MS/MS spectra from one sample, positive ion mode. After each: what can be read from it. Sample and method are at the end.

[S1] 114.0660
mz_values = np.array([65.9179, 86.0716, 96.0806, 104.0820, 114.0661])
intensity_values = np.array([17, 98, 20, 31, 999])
Likely formula C4H7N3O ([M+H]+, ion C4H8N3O+). This scan alone may not settle the call. (p = 0.77). Elutes at 531 s. CE 35.
Chance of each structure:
48% Creatinine, CN1CC(=O)NC1=N as [M+H]+
11% Creatine, CN(CC(=O)O)C(=N)N as [M+H-H2O]+
41% other
Peaks:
86.0716 C3H8N3+
114.0661 C4H8N3O+ (precursor)

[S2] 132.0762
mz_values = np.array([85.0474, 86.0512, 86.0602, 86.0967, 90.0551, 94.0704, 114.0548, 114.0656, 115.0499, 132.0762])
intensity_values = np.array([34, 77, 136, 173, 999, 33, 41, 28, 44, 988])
[M+H]+ of C4H9N3O2; best candidate, uncertain: Creatine, CN(CC(=O)O)C(=N)N. Class: Carboxylic acids and derivatives. (p = 0.67). Elutes at 534 s. CE 35.
Chance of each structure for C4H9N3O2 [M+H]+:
67% Creatine, CN(CC(=O)O)C(=N)N
33% other
Peaks:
90.0551 C3H8NO2+
115.0499 C4H7N2O2+
132.0762 C4H10N3O2+ (precursor)

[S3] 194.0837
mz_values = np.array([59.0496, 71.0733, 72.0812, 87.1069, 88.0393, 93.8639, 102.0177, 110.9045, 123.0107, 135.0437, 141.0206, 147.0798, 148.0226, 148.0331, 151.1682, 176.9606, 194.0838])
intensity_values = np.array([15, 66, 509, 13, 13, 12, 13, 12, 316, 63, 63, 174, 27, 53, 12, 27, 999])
Tentative composition C7H16NO3S+. (p = 0.77). Elutes at 534 s. CE 35.
Peaks:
72.0812 C4H10N+
123.0107 C3H7O3S+
194.0838 C7H16NO3S+ (precursor)

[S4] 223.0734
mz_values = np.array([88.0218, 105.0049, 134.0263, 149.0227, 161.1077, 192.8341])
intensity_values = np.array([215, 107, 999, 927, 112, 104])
[M+H]+ of C7H14N2O4S, probably Cystathionine, NC(CCSCC(N)C(=O)O)C(=O)O. Class: Carboxylic acids and derivatives. (p = 0.89). Elutes at 537 s. CE 35.
Chance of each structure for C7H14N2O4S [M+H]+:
89% Cystathionine, NC(CCSCC(N)C(=O)O)C(=O)O
11% other
Peaks:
88.0218 C3H6NS+
134.0263 C4H8NO2S+

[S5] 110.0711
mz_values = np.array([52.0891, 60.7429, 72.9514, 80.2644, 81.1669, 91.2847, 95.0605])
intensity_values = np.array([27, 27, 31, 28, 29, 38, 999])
Composition C5H8N3+; not identified further. This scan alone may not settle the call. Elutes at 540 s. CE 35.

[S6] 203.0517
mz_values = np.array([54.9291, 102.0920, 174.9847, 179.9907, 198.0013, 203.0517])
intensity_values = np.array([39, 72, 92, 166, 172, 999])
Tentative composition C6H12NaO6+. This ion alone may not settle the call. Elutes at 540 s. CE 35.

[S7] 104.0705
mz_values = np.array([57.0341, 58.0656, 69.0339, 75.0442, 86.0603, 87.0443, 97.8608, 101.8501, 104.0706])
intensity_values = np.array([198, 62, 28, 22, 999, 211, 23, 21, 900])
[M+H]+ of C4H9NO2; best candidate, uncertain: 3-aminoisobutanoic acid, CC(CN)C(=O)O. (p = 0.61). Elutes at 550 s. CE 35.
Chance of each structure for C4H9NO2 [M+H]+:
61% 3-aminoisobutanoic acid, CC(CN)C(=O)O
39% other
Peaks:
57.0341 C3H5O+
58.0656 C3H8N+
86.0603 C4H8NO+
87.0443 C4H7O2+
104.0706 C4H10NO2+ (precursor)

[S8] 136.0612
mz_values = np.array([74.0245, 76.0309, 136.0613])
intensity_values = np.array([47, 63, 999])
Tentative composition C5H6N5+. This scan alone may not settle the call. The spectrum may be mixed. Elutes at 550 s. CE 35.

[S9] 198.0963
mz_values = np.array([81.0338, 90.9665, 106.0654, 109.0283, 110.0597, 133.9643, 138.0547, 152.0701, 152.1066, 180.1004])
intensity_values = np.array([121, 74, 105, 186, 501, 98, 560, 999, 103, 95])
Tentative composition C6H16NO6+. Some main peaks are unassigned, so the spectrum may be mixed. Elutes at 554 s. CE 35.

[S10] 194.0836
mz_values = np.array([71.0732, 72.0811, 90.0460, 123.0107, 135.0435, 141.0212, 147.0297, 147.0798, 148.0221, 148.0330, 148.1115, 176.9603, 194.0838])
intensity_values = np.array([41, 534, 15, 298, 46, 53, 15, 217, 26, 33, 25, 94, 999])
Tentative composition C7H16NO3S+. (p = 0.77). Elutes at 557 s. CE 35.
Peaks:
72.0811 C4H10N+
123.0107 C3H7O3S+
194.0838 C7H16NO3S+ (precursor)

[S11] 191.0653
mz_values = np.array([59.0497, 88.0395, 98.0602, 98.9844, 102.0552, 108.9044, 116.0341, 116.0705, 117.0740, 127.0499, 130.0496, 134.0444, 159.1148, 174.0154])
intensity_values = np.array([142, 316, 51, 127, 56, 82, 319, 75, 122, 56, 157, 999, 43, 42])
[M+H]+ of C6H10N2O5; a weak lead is Glycyl-dl-aspartic acid, NCC(=O)NC(CC(=O)O)C(=O)O or something close to it. Class: Carboxylic acids and derivatives. (p = 0.70). Elutes at 560 s. CE 35.
Chance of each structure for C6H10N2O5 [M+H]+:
70% Glycyl-dl-aspartic acid, NCC(=O)NC(CC(=O)O)C(=O)O
30% other
Peaks:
59.0497 C3H7O+
88.0395 C3H6NO2+
98.0602 C5H8NO+
102.0552 C4H8NO2+
116.0341 C4H6NO3+
116.0705 C5H10NO2+
127.0499 C5H7N2O2+
130.0496 C5H8NO3+
134.0444 C4H8NO4+

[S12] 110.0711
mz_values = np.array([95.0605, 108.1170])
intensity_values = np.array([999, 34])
Tentative composition C5H8N3+. This scan alone may not settle the call. Elutes at 563 s. CE 35.

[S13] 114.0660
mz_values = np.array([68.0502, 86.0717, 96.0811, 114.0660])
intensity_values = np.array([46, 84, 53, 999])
Tentative composition C4H8N3O+. Elutes at 569 s. CE 35.

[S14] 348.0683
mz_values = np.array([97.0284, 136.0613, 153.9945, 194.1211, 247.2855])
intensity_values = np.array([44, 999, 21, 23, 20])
[M+H]+ of C10H14N5O7P; best candidate, uncertain: adenosine 5'-monophosphate, Nc1ncnc2c1ncn2C1OC(COP(=O)(O)O)C(O)C1O. (p = 0.55). Elutes at 570 s. CE 35.
Chance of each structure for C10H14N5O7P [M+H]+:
55% adenosine 5'-monophosphate, Nc1ncnc2c1ncn2C1OC(COP(=O)(O)O)C(O)C1O
5% 2'-Adenylic acid, Nc1ncnc2c1ncn2C1OC(CO)C(O)C1OP(=O)(O)O
3% Alpha-adenosine monophosphate, Nc1ncnc2ncn(C3OC(COP(=O)(O)O)C(O)C3O)c12
37% other
Peaks:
97.0284 C5H5O2+
136.0613 C5H6N5+

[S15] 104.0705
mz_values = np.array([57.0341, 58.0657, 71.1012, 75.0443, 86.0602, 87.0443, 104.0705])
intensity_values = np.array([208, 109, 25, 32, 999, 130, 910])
[M+H]+ of C4H9NO2; best candidate, uncertain: 3-aminoisobutanoic acid, CC(CN)C(=O)O. (p = 0.62). Elutes at 573 s. CE 35.
Chance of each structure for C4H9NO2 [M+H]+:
62% 3-aminoisobutanoic acid, CC(CN)C(=O)O
38% other
Peaks:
57.0341 C3H5O+
58.0657 C3H8N+
86.0602 C4H8NO+
87.0443 C4H7O2+
104.0705 C4H10NO2+ (precursor)

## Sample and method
Source: Mus musculus
MS platform: Thermo Q Exactive Orbitrap
Study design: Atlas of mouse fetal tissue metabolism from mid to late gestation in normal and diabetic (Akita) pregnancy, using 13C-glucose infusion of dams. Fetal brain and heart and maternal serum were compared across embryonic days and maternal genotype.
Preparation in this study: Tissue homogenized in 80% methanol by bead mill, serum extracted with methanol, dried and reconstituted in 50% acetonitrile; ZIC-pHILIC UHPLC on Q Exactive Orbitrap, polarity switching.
Treatment: 13C-glucose infusion of dam for 3 hours
Health: normal pregnancy (euglycemic)
Genotype: wild type dam
Time: embryonic day 12
Material: fetal brain
Title: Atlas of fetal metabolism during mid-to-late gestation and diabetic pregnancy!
